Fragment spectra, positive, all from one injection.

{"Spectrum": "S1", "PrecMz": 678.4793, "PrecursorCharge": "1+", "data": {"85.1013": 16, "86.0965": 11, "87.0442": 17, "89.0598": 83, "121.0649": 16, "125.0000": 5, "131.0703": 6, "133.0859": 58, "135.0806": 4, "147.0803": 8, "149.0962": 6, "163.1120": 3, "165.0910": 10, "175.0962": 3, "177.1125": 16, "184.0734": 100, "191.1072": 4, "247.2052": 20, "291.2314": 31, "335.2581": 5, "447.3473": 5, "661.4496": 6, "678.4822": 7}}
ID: By mass alone: 149.0962 C10H13O+, 133.0859 C6H13O3+, 131.0703 C6H11O3+, 121.0649 C8H9O+, 89.0598 C4H9O2+, 87.0442 C4H7O2+, 86.0965 C5H12N+, 85.1013 C6H13+. Possible markers: 133.0859 (polyethylene glycol unit), 89.0598 (polyethylene glycol unit). RT = 10.6 min

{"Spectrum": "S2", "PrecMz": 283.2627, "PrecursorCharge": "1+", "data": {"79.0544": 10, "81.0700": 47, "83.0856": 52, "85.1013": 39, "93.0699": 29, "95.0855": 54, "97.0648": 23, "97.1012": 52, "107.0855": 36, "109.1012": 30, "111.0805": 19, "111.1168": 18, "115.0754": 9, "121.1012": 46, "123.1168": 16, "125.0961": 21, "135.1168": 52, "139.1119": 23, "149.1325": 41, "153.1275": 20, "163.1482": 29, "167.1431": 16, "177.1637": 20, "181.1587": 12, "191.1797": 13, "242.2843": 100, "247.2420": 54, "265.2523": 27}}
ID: Ion formula C18H35O2+; adduct and structure open. RT = 10.6 min.
Fragment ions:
  m/z 265.2523 C18H33O+
  m/z 247.2420 C18H31+
  m/z 181.1587 C12H21O+
  m/z 167.1431 C11H19O+
  m/z 153.1275 C10H17O+
  m/z 149.1325 C11H17+
  m/z 139.1119 C9H15O+
  m/z 135.1168 C10H15+
  m/z 125.0961 C8H13O+
  m/z 123.1168 C9H15+
  m/z 121.1012 C9H13+
  m/z 115.0754 C6H11O2+
  m/z 111.1168 C8H15+
  m/z 111.0805 C7H11O+
  m/z 109.1012 C8H13+
  m/z 107.0855 C8H11+
  m/z 97.1012 C7H13+
  m/z 97.0648 C6H9O+
  m/z 95.0855 C7H11+
  m/z 93.0699 C7H9+
  m/z 85.1013 C6H13+
  m/z 83.0856 C6H11+
  m/z 81.0700 C6H9+
  m/z 79.0544 C6H7+

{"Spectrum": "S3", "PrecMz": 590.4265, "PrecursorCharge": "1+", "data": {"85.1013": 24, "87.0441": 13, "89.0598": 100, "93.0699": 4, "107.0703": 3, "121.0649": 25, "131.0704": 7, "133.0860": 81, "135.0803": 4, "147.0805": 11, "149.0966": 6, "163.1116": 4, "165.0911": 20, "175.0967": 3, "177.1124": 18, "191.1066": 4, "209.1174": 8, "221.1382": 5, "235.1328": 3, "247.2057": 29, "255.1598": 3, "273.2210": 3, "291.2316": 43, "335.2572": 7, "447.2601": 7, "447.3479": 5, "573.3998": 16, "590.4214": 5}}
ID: [M+NH4]+ of C31H56O9; a weak lead is CCCCCCCCCc1ccc(OCCOCCOCCOCCOCCOCCOCCOCCO)cc1 or something close to it. Class: Phenol ethers. RT = 10.7 min.
Ranked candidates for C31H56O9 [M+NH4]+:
  CCCCCCCCCc1ccc(OCCOCCOCCOCCOCCOCCOCCOCCO)cc1 0.30
  CCCCCCC(C)(C)c1ccc(OCCOCCOCCOCCOCCOCCOCCOCCO)cc1 0.20
  something else 0.50
Fragment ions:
  m/z 590.4214 C31H60NO9+ (precursor)
  m/z 573.3998 C31H57O9+
  m/z 447.3479 C28H47O4+
  m/z 447.2601 C22H39O9+
  m/z 291.2316 C19H31O2+
  m/z 247.2057 C17H27O+
  m/z 209.1174 C12H17O3+
  m/z 165.0911 C10H13O2+
  m/z 163.1116 C11H15O+
  m/z 149.0966 C10H13O+
  m/z 147.0805 C10H11O+
  m/z 131.0704 C6H11O3+
  m/z 121.0649 C8H9O+
  m/z 87.0441 C4H7O2+
  m/z 85.1013 C6H13+

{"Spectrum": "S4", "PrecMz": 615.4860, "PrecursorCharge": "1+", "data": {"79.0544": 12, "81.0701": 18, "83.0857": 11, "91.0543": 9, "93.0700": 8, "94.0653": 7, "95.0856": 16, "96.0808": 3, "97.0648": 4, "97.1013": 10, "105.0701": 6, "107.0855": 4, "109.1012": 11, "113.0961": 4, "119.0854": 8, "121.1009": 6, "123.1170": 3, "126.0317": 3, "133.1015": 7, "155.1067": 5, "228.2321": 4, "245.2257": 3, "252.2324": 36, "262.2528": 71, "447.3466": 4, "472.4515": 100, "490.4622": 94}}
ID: By mass alone: 133.1015 C10H13+, 121.1009 C9H13+, 119.0854 C9H11+, 109.1012 C8H13+, 105.0701 C8H9+, 97.1013 C7H13+, 95.0856 C7H11+, 94.0653 C6H8N+, 93.0700 C7H9+, 91.0543 C7H7+, 83.0857 C6H11+, 81.0701 C6H9+, 79.0544 C6H7+. Formula candidates: C34H68N2O5P+ (score 0.24, explains 100%). RT = 10.7 min

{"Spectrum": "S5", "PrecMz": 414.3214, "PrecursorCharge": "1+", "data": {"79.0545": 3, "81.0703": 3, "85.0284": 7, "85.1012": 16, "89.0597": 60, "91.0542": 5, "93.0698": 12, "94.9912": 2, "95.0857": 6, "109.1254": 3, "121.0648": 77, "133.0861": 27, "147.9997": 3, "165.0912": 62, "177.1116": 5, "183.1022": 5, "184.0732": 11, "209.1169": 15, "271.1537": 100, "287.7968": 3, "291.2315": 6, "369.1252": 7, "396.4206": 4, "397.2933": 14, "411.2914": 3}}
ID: Likely formula C23H40O5 ([M+NH4]+, ion C23H44NO5+). RT = 10.7 min.
Ranked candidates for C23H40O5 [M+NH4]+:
  CCCCCCC(C)(C)c1ccc(OCCOCCOCCOCCO)cc1 0.30
  something else 0.70
Fragment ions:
  m/z 271.1537 C14H23O5+
  m/z 209.1169 C12H17O3+
  m/z 184.0732 C9H12O4+•
  m/z 183.1022 C10H15O3+
  m/z 165.0912 C10H13O2+
  m/z 121.0648 C8H9O+
  m/z 95.0857 C7H11+
  m/z 93.0698 C7H9+
  m/z 91.0542 C7H7+
  m/z 85.1012 C6H13+
  m/z 85.0284 C4H5O2+

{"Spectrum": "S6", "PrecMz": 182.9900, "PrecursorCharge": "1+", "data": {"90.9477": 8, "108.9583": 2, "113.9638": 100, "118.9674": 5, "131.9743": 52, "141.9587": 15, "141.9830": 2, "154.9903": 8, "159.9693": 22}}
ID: Likely inorganic or metal-containing ion. RT = 10.8 min

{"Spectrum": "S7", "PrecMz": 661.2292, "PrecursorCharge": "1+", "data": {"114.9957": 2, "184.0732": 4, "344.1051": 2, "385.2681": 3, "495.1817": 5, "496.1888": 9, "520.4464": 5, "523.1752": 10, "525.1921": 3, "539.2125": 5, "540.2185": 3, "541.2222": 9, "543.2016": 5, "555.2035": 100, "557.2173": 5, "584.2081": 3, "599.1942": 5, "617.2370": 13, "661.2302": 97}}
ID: Ion formula probably C37H33N4O8+. RT = 10.9 min

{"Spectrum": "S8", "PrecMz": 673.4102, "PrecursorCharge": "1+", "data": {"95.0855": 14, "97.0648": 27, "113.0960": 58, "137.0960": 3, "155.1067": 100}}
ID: Ion formula probably C42H57O7+. This ion alone may not settle the call. RT = 11.0 min.
Fragment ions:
  m/z 155.1067 C9H15O2+
  m/z 113.0960 C7H13O+
  m/z 97.0648 C6H9O+
  m/z 95.0855 C7H11+

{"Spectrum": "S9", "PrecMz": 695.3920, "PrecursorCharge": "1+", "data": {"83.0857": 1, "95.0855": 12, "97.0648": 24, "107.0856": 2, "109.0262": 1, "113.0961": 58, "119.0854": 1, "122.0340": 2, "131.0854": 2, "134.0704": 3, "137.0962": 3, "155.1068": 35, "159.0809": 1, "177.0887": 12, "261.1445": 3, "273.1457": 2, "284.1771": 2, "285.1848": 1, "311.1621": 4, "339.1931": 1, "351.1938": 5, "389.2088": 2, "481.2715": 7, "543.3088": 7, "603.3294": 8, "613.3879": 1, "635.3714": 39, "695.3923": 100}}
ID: Likely formula C42H56O7 ([M+Na]+, ion C42H56NaO7+). RT = 11.0 min.
Fragment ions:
  m/z 695.3923 C42H56NaO7+ (precursor)
  m/z 635.3714 C40H52NaO5+
  m/z 603.3294 C35H48NaO7+
  m/z 481.2715 C31H38NaO3+
  m/z 351.1938 C21H28NaO3+
  m/z 311.1621 C18H24NaO3+
  m/z 273.1457 C15H22NaO3+
  m/z 177.0887 C9H14NaO2+
  m/z 155.1068 C9H15O2+
  m/z 137.0962 C9H13O+
  m/z 113.0961 C7H13O+
  m/z 97.0648 C6H9O+
  m/z 95.0855 C7H11+

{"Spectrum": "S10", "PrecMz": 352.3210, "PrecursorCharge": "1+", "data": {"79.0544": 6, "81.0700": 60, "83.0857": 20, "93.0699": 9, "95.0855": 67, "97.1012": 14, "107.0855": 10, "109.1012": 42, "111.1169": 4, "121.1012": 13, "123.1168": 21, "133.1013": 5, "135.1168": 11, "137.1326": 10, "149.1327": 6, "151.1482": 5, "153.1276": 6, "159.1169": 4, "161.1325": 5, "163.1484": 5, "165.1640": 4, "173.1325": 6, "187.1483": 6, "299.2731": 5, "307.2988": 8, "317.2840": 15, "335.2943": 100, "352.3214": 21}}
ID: Tentatively the lipid FA 22:3 (C22H38O2, [M+NH4]+). RT = 11.0 min.
Fragment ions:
  m/z 352.3214 C22H42NO2+ (precursor)
  m/z 335.2943 C22H39O2+
  m/z 317.2840 C22H37O+
  m/z 307.2988 C21H39O+
  m/z 299.2731 C22H35+
  m/z 187.1483 C14H19+
  m/z 173.1325 C13H17+
  m/z 165.1640 C12H21+
  m/z 163.1484 C12H19+
  m/z 161.1325 C12H17+
  m/z 159.1169 C12H15+
  m/z 153.1276 C10H17O+
  m/z 151.1482 C11H19+
  m/z 149.1327 C11H17+
  m/z 137.1326 C10H17+
  m/z 135.1168 C10H15+
  m/z 133.1013 C10H13+
  m/z 123.1168 C9H15+
  m/z 121.1012 C9H13+
  m/z 111.1169 C8H15+
  m/z 109.1012 C8H13+
  m/z 107.0855 C8H11+
  m/z 97.1012 C7H13+
  m/z 95.0855 C7H11+
  m/z 93.0699 C7H9+
  m/z 83.0857 C6H11+
  m/z 81.0700 C6H9+
  m/z 79.0544 C6H7+

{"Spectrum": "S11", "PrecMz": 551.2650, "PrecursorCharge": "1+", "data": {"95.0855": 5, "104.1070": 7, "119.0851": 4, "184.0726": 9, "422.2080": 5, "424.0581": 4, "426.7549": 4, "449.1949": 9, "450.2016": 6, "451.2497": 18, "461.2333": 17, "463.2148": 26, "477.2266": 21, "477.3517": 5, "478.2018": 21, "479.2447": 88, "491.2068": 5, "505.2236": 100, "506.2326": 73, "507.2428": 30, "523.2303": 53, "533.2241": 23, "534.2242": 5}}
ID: Precursor loses C2H6O to 505.2236. By mass alone: 104.1070 C5H14NO+. RT = 11.0 min

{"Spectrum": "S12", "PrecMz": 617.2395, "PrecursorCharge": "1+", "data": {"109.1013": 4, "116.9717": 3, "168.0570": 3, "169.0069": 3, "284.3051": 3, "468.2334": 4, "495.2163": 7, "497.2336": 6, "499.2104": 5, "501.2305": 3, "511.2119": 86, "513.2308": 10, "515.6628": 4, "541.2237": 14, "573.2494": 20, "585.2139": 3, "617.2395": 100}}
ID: Ion formula probably C36H33N4O6+. RT = 11.0 min.
Fragment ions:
  m/z 617.2395 C36H33N4O6+ (precursor)
  m/z 573.2494 C35H33N4O4+
  m/z 541.2237 C34H29N4O3+
  m/z 513.2308 C35H31NO3+•
  m/z 495.2163 C32H31O5+
  m/z 468.2334 C34H30NO+
  m/z 109.1013 C8H13+

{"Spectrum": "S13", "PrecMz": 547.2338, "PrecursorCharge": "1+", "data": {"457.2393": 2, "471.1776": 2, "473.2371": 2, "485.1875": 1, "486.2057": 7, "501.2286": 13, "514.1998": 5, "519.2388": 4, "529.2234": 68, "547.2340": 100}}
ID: Likely formula C33H30N4O4 ([M+H]+, ion C33H31N4O4+). RT = 11.0 min.
Ranked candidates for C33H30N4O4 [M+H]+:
  C=CC1=C(C)c2cc3[nH]c(cc4nc5c6c7[nH]c(cc1n2)c(C)c7C(=O)OC6(O)C(=O)CCC5C4C)c(C)c3C=C (in silico) 0.11
  something else 0.89
Fragment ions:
  m/z 547.2340 C33H31N4O4+ (precursor)
  m/z 529.2234 C33H29N4O3+
  m/z 519.2388 C32H31N4O3+
  m/z 501.2286 C32H29N4O2+

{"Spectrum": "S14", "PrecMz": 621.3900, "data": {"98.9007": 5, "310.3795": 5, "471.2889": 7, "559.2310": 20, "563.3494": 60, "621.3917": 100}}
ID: Likely formula C40H54O4 ([M+Na]+, ion C40H54NaO4+). Class: Prenol lipids. This ion alone may not settle the call. RT = 11.0 min.
Fragment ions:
  m/z 621.3917 C40H54NaO4+ (precursor)
  m/z 563.3494 C37H48NaO3+

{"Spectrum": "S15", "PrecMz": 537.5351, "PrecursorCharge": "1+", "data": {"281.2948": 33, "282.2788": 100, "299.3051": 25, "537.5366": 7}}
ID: Likely N-[2-(hexadecanoylamino)ethyl]hexadecanamide, CCCCCCCCCCCCCCCC(=O)NCCNC(=O)CCCCCCCCCCCCCCC or a close isomer (C34H68N2O2, [M+H]+). Class: Fatty Acyls. RT = 11.1 min.
Ranked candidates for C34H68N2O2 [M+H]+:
  N-[2-(hexadecanoylamino)ethyl]hexadecanamide, CCCCCCCCCCCCCCCC(=O)NCCNC(=O)CCCCCCCCCCCCCCC 0.73
  2-hexyl-N-[2-(2-hexyldecanoylamino)ethyl]decanamide, CCCCCCCCC(CCCCCC)C(=O)NCCNC(=O)C(CCCCCC)CCCCCCCC 0.04
  something else 0.23
Fragment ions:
  m/z 537.5366 C34H69N2O2+ (precursor)
  m/z 299.3051 C18H39N2O+
  m/z 282.2788 C18H36NO+
  m/z 281.2948 C18H37N2+

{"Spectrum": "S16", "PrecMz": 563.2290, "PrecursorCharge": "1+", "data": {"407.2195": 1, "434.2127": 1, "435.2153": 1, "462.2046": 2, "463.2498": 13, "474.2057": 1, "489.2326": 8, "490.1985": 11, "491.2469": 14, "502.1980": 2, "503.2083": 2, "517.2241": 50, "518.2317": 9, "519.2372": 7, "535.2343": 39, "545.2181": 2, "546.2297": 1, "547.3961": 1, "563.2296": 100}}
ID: Precursor loses CO to 535.2343, CH2O2 to 517.2241. Formula candidates: C27H40NaO9S+ (score 0.72, explains 93%). The first would be C27H40O9S as [M+Na]+. Assuming C27H40NaO9S+: main product ions: 535.2343 C26H40NaO8S+, 519.2372 C26H40NaO7S+, 517.2241 C26H38NaO7S+, 489.2326 C27H37O6S+. RT = 11.1 min

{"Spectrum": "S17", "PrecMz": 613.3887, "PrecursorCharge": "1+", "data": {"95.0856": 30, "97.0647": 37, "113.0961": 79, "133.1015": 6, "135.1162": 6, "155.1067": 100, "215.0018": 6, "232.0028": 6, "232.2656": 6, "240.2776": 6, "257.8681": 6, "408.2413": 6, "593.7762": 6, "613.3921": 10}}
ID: Likely formula C40H52O5 ([M+H]+, ion C40H53O5+). RT = 11.1 min.
Ranked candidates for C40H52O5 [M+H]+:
  CC(=O)CC1CC(C)C(C)(CC(=O)C(C)=CC=CC(C)=CC=CC=C(C)C=CC=C(C)C#CC2=C(C)C(=O)C(O)CC2(C)C)O1 (in silico) 0.20
  something else 0.80
Fragment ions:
  m/z 613.3921 C40H53O5+ (precursor)
  m/z 155.1067 C9H15O2+
  m/z 135.1162 C10H15+
  m/z 133.1015 C10H13+
  m/z 113.0961 C7H13O+
  m/z 97.0647 C6H9O+
  m/z 95.0856 C7H11+

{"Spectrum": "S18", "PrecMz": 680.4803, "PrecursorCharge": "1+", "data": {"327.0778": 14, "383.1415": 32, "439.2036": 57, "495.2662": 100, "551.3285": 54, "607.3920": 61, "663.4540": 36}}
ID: [M+NH4]+ of C42H63O4P, probably Tris(2,4-di-tert-butylphenyl)phosphate, CC(C)(C)c1ccc(OP(=O)(Oc2ccc(C(C)(C)C)cc2C(C)(C)C)Oc2ccc(C(C)(C)C)cc2C(C)(C)C)c(C(C)(C)C)c1. Class: Organic phosphoric acids and derivatives. RT = 11.2 min.
Ranked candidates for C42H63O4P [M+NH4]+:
  Tris(2,4-di-tert-butylphenyl)phosphate, CC(C)(C)c1ccc(OP(=O)(Oc2ccc(C(C)(C)C)cc2C(C)(C)C)Oc2ccc(C(C)(C)C)cc2C(C)(C)C)c(C(C)(C)C)c1 0.84
  something else 0.16
Fragment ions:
  m/z 663.4540 C42H64O4P+
  m/z 607.3920 C38H56O4P+
  m/z 551.3285 C34H48O4P+
  m/z 495.2662 C30H40O4P+
  m/z 439.2036 C26H32O4P+
  m/z 383.1415 C22H24O4P+
  m/z 327.0778 C18H16O4P+

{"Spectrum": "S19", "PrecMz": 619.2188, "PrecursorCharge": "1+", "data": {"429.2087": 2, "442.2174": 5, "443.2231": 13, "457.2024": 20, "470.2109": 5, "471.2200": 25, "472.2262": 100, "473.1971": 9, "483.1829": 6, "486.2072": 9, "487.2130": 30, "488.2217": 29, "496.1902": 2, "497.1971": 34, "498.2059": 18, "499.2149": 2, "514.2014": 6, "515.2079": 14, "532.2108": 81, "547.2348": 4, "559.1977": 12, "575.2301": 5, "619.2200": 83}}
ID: Precursor loses C2H4O2 to 559.1977. Formula candidates: C35H31N4O7+ (score 0.08, explains 100%). RT = 11.2 min

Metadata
Source given for the study: environmental samples
MS platform: Q Exactive
Study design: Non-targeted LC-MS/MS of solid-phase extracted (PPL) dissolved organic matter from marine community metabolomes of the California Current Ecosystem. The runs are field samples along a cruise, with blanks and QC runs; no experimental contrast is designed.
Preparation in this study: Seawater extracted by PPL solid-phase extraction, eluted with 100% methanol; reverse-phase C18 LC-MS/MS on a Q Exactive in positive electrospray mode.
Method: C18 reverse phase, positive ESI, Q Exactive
Material: seawater dissolved organic matter
Extract: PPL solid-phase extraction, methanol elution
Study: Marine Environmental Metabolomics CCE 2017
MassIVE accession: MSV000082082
